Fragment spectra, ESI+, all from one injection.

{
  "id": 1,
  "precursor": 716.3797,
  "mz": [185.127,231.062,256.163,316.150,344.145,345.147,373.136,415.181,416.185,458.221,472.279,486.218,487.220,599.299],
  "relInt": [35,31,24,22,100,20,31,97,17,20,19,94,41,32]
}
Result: No annotation. RT 268 s.

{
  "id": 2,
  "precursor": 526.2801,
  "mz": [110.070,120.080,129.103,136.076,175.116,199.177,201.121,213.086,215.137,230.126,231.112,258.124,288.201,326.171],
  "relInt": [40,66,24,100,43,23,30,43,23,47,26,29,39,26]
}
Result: Low-mass fragments fit 136.076 C8H10NO+. RT 264 s.

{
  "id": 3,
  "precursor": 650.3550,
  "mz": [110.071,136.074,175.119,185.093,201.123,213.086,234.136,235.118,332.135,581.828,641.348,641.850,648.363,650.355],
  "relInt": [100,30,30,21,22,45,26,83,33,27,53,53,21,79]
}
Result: Unassigned. RT 265 s.

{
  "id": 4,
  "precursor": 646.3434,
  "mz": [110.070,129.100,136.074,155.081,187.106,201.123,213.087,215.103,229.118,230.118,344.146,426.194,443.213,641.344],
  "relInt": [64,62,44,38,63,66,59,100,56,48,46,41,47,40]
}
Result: Unassigned. RT 266 s.

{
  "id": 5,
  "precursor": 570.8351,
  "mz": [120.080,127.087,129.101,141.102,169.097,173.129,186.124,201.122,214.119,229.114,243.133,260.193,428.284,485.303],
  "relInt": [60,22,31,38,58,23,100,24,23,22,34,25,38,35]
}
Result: Low-mass fragments fit 127.087 C6H11N2O+. RT 271 s.

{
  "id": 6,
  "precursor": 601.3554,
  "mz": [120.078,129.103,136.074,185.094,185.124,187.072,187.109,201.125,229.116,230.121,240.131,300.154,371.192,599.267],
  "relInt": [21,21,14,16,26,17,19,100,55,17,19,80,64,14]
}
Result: Ion formula probably C27H49N6O9+. (p = 0.52). RT 267 s.

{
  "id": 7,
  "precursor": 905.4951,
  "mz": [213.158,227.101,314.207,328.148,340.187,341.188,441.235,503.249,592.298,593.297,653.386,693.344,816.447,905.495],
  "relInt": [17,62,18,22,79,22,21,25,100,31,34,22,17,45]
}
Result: Ion formula probably C43H69N8O13+. (p = 0.65). RT 267 s.

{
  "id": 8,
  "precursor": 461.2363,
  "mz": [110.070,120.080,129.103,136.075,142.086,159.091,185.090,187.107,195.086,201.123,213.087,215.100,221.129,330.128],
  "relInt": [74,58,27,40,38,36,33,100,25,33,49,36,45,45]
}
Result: Low-mass fragments fit 159.091 C10H11N2+, 142.086 C7H12NO2+, 110.070 C5H8N3+. RT 260 s.

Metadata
Species: Mus musculus
Instrument: maXis
Study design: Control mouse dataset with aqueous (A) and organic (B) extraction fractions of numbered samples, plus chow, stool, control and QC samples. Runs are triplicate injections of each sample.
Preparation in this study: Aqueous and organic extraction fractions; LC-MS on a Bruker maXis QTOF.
This injection: extract: aqueous
Study: Mouse dataset
